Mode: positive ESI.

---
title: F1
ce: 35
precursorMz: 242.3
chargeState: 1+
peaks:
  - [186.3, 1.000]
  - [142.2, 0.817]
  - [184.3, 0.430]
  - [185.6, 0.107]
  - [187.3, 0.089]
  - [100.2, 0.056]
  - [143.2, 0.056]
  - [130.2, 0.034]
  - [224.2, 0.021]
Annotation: Ion formula probably C16H36N+. The call may need more than this one scan. It comes off at 8.5 min.

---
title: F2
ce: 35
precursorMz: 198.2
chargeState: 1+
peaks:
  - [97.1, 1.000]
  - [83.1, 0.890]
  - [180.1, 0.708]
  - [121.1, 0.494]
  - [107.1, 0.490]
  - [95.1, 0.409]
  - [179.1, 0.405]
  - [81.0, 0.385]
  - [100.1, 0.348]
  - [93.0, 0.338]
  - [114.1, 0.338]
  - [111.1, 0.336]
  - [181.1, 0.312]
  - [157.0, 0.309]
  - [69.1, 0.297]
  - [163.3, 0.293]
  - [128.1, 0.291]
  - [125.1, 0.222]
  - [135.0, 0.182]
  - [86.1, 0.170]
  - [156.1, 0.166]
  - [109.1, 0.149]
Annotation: Ion formula probably C12H24NO+. The call may need more than this one scan. It comes off at 8.7 min.

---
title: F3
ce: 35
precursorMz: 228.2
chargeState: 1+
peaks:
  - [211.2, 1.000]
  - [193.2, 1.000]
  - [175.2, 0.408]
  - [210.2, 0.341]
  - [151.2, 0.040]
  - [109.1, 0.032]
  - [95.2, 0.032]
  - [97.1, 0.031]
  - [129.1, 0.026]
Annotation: Ion formula probably C13H26NO2+. The call may need more than this one scan. It comes off at 8.8 min.

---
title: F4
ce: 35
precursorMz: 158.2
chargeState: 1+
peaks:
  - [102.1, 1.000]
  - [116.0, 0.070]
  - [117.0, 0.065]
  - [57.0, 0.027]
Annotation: Ion formula probably C9H20NO+. The call may need more than this one scan. It comes off at 8.9 min.

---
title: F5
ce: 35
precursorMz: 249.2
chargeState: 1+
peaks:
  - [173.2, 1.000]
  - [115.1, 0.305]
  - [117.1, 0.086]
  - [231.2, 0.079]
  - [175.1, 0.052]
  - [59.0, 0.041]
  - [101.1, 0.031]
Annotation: Ion formula probably C13H29O4+. The call may need more than this one scan. (p = 0.81). It comes off at 9.0 min.

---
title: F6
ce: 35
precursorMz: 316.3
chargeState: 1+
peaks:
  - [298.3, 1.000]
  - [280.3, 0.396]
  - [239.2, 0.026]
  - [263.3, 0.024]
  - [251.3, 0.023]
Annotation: Ion formula probably C18H38NO3+. The call may need more than this one scan. It comes off at 9.3 min.

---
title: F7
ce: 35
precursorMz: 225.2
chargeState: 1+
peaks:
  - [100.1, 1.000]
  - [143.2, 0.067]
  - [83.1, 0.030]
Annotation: Ion formula probably C13H25N2O+. The call may need more than this one scan. It comes off at 9.4 min.

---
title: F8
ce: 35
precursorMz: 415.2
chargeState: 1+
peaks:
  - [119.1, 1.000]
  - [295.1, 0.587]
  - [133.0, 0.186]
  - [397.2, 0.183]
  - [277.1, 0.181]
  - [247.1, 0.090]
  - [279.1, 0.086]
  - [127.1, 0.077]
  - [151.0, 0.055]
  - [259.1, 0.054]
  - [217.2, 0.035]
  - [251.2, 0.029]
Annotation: Ion formula probably C24H31O6+. The call may need more than this one scan. It comes off at 10.3 min.
